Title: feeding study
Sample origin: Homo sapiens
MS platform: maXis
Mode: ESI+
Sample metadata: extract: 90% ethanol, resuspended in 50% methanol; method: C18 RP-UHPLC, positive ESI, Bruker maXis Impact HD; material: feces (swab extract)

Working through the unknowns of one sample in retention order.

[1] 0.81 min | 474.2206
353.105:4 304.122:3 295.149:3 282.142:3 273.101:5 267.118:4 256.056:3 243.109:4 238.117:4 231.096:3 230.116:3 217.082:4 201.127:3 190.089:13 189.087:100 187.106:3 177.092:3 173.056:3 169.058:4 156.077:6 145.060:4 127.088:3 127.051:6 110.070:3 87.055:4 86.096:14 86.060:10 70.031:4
Ion C19H32N5O9+, likely [M+H]+ of C19H31N5O9; structure open. This scan alone may not settle the call. (p = 0.90)

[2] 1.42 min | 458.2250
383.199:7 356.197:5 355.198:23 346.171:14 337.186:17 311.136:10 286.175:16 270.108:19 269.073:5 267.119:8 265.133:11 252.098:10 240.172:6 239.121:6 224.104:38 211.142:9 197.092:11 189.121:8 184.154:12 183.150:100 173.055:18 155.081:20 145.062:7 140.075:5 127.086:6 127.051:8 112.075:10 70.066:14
By mass alone: 173.055 C6H9N2O4+, 70.066 C4H8N+. Formula: undetermined. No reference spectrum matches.

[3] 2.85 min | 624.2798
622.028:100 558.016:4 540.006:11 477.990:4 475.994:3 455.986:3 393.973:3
Tentative composition C30H38N7O8+. Another ion of the same compound would help confirm this. Much of the strong signal is not assigned to this ion.

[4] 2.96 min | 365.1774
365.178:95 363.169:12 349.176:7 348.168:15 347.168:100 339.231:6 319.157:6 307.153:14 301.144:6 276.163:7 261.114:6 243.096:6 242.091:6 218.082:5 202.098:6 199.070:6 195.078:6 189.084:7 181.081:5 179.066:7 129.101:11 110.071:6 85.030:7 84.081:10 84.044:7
Neutral losses: H2O to 347.168. By mass alone: 85.030 C4H5O2+, 84.081 C5H10N+, 84.044 C4H6NO+. Formula: undetermined. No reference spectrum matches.

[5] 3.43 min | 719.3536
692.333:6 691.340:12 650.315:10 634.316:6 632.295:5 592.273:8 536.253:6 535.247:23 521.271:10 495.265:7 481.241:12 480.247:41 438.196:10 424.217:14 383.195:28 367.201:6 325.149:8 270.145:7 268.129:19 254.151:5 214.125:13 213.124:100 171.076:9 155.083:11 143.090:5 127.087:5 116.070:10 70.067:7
By mass alone: 116.070 C5H10NO2+, 70.067 C4H8N+. Formula: undetermined. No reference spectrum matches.

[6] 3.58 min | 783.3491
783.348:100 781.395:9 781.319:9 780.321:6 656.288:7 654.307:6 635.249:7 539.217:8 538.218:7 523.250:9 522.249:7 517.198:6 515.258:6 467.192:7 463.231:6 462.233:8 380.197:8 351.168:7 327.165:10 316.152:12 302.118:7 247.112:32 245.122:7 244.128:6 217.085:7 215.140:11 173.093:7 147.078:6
Neutral losses: C5H7NO3 to 654.307. Tentative composition C36H52N6NaO12+. Another ion of the same compound would help confirm this. (p = 0.61)

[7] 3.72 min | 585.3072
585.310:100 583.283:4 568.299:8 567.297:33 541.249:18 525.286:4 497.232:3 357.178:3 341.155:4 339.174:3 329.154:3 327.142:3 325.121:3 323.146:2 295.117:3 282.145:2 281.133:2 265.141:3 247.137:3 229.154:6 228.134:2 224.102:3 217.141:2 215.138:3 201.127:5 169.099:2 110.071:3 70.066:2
Neutral losses: H2O to 567.297, C2H4O2 to 525.286. By mass alone: 70.066 C4H8N+. Candidate ion formulas, none certain: C34H41N4O5+ 0.20. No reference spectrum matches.

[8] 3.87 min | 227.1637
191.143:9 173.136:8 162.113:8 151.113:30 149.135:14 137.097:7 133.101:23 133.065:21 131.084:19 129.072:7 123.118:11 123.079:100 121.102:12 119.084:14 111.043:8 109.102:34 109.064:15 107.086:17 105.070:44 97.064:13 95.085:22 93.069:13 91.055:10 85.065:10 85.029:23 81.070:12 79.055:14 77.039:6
Ion C13H23O3+, likely [M+H]+ of C13H22O3; structure open. (p = 0.85)

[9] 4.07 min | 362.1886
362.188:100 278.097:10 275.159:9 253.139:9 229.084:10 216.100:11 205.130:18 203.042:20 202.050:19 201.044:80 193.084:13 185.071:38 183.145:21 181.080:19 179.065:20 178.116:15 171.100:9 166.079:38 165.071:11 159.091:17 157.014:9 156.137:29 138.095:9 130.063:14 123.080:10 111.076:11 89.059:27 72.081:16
By mass alone: 89.059 C4H9O2+, 72.081 C4H10N+. Commonly read as 89.059 (polyethylene glycol unit), though other structures fit. Formula: undetermined. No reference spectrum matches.

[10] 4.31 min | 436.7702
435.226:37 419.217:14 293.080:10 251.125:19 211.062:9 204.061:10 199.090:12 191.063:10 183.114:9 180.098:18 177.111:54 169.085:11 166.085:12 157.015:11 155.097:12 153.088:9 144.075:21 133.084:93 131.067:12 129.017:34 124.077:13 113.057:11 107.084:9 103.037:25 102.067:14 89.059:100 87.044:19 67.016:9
By mass alone: 89.059 C4H9O2+, 87.044 C4H7O2+. Commonly read as 89.059 (polyethylene glycol unit), though other structures fit. Formula: undetermined. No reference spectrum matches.

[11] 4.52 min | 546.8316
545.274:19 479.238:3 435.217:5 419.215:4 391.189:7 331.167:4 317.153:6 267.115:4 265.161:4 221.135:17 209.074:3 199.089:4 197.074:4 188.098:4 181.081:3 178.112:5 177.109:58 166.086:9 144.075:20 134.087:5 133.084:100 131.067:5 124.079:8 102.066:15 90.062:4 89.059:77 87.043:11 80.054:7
By mass alone: 89.059 C4H9O2+, 87.043 C4H7O2+. Commonly read as 89.059 (polyethylene glycol unit), though other structures fit. Formula: undetermined. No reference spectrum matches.

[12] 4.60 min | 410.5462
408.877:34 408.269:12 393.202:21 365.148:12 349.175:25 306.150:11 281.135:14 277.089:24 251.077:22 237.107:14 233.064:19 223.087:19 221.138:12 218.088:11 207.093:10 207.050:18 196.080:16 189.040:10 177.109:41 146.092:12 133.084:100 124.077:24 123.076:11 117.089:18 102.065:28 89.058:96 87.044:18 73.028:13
By mass alone: 102.065 C3H8N3O+, 89.058 C4H9O2+, 87.044 C4H7O2+, 73.028 C3H5O2+. Commonly read as 89.058 (polyethylene glycol unit), though other structures fit. Formula: undetermined. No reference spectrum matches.

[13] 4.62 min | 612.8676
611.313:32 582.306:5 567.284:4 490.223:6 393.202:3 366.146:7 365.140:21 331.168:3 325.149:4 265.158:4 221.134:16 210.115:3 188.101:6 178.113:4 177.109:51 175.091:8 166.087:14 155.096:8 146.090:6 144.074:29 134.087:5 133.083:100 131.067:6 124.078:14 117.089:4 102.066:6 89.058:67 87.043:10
By mass alone: 89.058 C4H9O2+, 87.043 C4H7O2+. Commonly read as 89.058 (polyethylene glycol unit), though other structures fit. Formula: undetermined. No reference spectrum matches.

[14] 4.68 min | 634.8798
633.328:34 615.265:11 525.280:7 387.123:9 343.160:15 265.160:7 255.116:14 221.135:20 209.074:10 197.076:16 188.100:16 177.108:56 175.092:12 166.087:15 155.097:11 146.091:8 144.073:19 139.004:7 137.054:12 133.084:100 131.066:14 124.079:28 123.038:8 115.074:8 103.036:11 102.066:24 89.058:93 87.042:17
By mass alone: 146.091 C5H12N3O2+, 89.058 C4H9O2+. Commonly read as 89.058 (polyethylene glycol unit), though other structures fit. Formula: undetermined. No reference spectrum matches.

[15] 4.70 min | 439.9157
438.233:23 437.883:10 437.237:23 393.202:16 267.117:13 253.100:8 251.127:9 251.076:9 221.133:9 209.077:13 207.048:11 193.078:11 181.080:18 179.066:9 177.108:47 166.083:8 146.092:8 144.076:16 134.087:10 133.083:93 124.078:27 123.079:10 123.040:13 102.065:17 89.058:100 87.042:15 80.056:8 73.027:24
By mass alone: 144.076 C5H10N3O2+, 102.065 C3H8N3O+, 89.058 C4H9O2+, 73.027 C3H5O2+. Commonly read as 89.058 (polyethylene glycol unit), though other structures fit. Formula: undetermined. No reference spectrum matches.

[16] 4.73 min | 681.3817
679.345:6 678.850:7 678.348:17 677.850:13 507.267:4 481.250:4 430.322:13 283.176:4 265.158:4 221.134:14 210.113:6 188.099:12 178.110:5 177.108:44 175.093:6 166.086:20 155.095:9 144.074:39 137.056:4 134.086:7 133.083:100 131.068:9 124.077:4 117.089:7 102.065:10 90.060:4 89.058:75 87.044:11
By mass alone: 102.065 C3H8N3O+, 87.044 C4H7O2+. Formula: undetermined. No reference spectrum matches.

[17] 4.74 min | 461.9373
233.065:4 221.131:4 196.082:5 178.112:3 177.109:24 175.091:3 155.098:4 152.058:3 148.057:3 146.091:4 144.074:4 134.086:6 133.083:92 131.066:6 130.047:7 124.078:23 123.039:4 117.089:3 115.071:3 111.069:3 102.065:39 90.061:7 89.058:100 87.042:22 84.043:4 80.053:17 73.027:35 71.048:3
By mass alone: 102.065 C3H8N3O+, 73.027 C3H5O2+. Formula: undetermined. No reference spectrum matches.

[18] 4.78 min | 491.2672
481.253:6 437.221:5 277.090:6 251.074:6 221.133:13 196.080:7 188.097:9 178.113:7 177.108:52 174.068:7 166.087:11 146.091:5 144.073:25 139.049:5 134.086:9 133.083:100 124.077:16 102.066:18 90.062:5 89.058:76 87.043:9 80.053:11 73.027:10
By mass alone: 146.091 C5H12N3O2+, 87.043 C4H7O2+, 73.027 C3H5O2+. Formula: undetermined. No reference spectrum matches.

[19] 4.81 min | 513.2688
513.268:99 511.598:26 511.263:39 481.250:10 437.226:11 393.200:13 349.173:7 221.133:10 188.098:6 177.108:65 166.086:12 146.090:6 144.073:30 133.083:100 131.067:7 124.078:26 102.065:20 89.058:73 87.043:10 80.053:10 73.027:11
By mass alone: 102.065 C3H8N3O+, 73.027 C3H5O2+. Formula: undetermined. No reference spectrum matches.
